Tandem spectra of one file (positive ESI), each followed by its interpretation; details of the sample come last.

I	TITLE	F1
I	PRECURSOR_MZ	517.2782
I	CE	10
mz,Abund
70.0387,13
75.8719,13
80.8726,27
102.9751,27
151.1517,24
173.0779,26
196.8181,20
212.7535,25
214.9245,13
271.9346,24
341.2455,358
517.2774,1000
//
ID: Best ion formula, uncertain: C27H42NaO8+. (p = 0.65).
Peaks: m/z 517.2774 C27H42NaO8+ (precursor); m/z 341.2455 C21H34NaO2+; m/z 173.0779 C6H14NaO4+

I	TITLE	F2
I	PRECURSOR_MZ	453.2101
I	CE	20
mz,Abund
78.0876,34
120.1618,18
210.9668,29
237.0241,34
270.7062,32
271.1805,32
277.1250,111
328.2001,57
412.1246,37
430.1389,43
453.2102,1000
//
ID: Best ion formula, uncertain: C18H38KO10+. Another ion of the same compound would help confirm this.

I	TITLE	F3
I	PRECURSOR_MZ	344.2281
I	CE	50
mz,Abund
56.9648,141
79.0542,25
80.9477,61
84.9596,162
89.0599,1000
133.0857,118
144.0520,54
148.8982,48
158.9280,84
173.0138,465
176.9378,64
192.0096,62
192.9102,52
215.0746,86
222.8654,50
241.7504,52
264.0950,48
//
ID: [M+NH4]+ of C14H30O8; best candidate, uncertain: heptaethylene glycol, OCCOCCOCCOCCOCCOCCOCCO. Likely class: Organooxygen compounds. (p = 0.67).
Peaks: m/z 133.0857 C6H13O3+; m/z 89.0599 C4H9O2+
Structure candidates for C14H30O8 [M+NH4]+, most likely first: heptaethylene glycol, OCCOCCOCCOCCOCCOCCOCCO: 0.67; something else: 0.33

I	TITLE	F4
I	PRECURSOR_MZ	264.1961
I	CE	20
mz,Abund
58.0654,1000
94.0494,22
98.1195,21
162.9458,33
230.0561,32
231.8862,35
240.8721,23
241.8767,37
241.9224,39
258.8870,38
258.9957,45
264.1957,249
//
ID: Ion C16H26NO2+, likely [M+H]+ of C16H25NO2; structure open. This scan alone may not settle the call. (p = 0.90).
Peaks: m/z 264.1957 C16H26NO2+ (precursor); m/z 58.0654 C3H8N+
Structure candidates for C16H25NO2 [M+H]+, most likely first: Tramadol, COc1cccc(C2(O)CCCCC2CN(C)C)c1: 0.27; Desvenlafaxine, CN(C)CC(c1ccc(O)cc1)C1(O)CCCCC1: 0.10; CC1CCC(CN(C)C)C(O)(c2cccc(O)c2)C1: 0.03; something else: 0.60

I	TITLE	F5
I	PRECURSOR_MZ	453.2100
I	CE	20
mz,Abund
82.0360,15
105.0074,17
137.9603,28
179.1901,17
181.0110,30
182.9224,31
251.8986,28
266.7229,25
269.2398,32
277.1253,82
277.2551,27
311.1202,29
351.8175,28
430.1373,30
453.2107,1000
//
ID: Best ion formula, uncertain: C18H38KO10+. Another ion of the same compound would help confirm this.

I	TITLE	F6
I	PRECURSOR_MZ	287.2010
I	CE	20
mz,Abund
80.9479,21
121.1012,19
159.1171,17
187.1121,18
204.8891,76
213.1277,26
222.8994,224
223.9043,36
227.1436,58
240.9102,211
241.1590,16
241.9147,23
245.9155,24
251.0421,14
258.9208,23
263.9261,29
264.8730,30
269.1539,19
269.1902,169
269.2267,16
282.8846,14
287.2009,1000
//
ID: Composition C19H27O2+; not identified further. This scan alone may not settle the call.

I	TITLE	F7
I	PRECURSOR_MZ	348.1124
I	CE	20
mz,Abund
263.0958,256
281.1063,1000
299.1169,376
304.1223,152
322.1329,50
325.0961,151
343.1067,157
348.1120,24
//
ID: Likely metal adduct ion. (p = 0.60).

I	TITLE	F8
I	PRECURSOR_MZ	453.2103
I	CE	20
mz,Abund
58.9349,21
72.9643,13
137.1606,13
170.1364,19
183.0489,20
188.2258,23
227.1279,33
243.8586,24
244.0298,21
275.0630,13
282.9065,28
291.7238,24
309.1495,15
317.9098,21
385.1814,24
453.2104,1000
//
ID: Best ion formula, uncertain: C18H38KO10+. Another ion of the same compound would help confirm this.

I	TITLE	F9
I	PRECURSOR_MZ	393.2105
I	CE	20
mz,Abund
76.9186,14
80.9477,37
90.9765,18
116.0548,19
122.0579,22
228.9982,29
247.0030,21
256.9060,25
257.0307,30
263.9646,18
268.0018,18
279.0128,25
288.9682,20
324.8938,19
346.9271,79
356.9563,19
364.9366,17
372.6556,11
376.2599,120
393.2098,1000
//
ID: Composition C16H34NaO9+; not identified further. Another ion of the same compound would help confirm this.

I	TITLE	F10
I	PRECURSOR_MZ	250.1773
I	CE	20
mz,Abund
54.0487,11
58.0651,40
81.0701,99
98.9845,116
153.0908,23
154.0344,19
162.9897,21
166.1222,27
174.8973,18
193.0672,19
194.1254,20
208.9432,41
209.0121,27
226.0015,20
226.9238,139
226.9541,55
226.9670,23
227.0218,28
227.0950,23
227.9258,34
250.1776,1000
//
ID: Fragments with one fitting formula: 81.0701 C6H9+, 58.0651 C3H8N+.

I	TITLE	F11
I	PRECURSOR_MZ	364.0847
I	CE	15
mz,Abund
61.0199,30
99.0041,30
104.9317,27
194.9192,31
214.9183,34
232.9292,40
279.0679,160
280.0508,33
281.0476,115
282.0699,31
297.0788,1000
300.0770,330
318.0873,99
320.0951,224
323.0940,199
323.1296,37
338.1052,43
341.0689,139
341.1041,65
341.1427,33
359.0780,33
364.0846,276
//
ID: Likely metal adduct ion. (p = 0.51).

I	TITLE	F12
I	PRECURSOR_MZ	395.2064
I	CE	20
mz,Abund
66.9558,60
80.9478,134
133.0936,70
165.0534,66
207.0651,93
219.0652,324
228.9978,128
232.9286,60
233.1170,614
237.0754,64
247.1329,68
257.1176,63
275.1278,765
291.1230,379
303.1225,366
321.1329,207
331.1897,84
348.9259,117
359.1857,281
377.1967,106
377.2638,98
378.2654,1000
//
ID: Precursor loses H2O to 377.1967, 2 H2O to 359.1857.

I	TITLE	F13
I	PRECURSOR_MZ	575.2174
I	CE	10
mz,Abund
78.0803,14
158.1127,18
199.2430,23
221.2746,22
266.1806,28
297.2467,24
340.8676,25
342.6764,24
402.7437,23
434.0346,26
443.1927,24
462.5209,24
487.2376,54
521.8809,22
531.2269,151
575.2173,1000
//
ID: Candidate ion formulas, none certain: C26H41O10P2+, score 0.15. Precursor loses CO2 to 531.2269.

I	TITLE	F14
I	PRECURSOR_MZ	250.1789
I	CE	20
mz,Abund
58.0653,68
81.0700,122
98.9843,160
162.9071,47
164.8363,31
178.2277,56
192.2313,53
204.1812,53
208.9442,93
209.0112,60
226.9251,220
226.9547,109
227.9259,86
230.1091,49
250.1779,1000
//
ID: Fragments with one fitting formula: 81.0700 C6H9+, 58.0653 C3H8N+.

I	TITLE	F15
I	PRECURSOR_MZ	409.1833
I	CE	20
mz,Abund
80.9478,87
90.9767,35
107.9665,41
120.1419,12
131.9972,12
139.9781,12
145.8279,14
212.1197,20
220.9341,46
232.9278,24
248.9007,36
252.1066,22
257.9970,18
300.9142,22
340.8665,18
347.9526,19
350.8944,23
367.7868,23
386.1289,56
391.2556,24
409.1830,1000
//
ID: Best ion formula, uncertain: C16H34KO9+. Another ion of the same compound would help confirm this.

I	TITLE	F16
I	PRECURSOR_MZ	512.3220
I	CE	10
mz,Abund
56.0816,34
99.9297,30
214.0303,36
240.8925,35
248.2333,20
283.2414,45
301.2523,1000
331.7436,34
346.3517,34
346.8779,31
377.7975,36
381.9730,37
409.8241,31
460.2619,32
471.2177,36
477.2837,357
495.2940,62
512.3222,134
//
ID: Best ion formula, uncertain: C27H46NO8+. Another ion of the same compound would help confirm this. (p = 0.78).
Peaks: m/z 512.3222 C27H46NO8+ (precursor); m/z 301.2523 C21H33O+

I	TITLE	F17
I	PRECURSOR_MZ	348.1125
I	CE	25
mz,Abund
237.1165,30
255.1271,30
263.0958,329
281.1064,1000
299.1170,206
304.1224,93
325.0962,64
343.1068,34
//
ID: Likely metal adduct ion. (p = 0.60).

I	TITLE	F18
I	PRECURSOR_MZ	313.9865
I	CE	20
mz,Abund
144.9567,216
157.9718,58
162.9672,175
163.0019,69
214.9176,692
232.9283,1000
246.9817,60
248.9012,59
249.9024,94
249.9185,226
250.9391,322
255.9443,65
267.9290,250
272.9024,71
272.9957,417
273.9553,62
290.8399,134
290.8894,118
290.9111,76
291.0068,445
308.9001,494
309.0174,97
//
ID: Likely inorganic or metal-containing ion. (p = 0.80).

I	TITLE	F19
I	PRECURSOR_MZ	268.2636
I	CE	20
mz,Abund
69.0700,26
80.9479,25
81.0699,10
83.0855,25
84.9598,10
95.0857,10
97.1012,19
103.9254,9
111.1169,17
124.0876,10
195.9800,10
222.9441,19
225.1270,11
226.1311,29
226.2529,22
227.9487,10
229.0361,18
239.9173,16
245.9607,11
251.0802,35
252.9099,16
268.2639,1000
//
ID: Best ion formula, uncertain: C17H34NO+. The call may need more than this one scan.

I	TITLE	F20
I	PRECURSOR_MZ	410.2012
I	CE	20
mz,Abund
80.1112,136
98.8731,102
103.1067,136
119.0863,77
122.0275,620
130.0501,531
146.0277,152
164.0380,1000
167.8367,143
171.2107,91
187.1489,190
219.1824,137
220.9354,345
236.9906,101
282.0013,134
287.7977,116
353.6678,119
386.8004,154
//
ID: Ion C21H32NO5S+, likely [M+H]+ of C21H31NO5S; structure open. This scan alone may not settle the call. (p = 0.73).
Peaks: m/z 187.1489 C14H19+; m/z 171.2107 C12H27+; m/z 164.0380 C5H10NO3S+; m/z 146.0277 C5H8NO2S+; m/z 130.0501 C5H8NO3+; m/z 122.0275 C3H8NO2S+; m/z 119.0863 C9H11+
Structure candidates for C21H31NO5S [M+H]+, most likely first: CCCCCC=CC=CC=CC=CC(CC(=O)O)SCC(NC(C)=O)C(=O)O (in silico): 0.15; something else: 0.85

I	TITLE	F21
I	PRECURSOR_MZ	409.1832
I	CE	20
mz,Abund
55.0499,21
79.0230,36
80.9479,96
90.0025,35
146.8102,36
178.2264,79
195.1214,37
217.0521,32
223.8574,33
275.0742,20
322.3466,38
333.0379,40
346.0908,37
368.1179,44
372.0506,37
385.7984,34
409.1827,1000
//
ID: Best ion formula, uncertain: C16H34KO9+. Another ion of the same compound would help confirm this.

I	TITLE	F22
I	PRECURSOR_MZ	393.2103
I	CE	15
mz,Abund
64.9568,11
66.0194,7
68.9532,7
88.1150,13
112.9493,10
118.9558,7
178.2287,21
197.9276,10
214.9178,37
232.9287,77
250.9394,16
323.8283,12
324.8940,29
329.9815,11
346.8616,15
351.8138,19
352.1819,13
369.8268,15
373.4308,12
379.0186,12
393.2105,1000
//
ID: Composition C16H34NaO9+; not identified further. Another ion of the same compound would help confirm this.

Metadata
Species named by the depositors: Homo sapiens
Title: Recurrent unidentified spectra of human urine (consensus spectra)
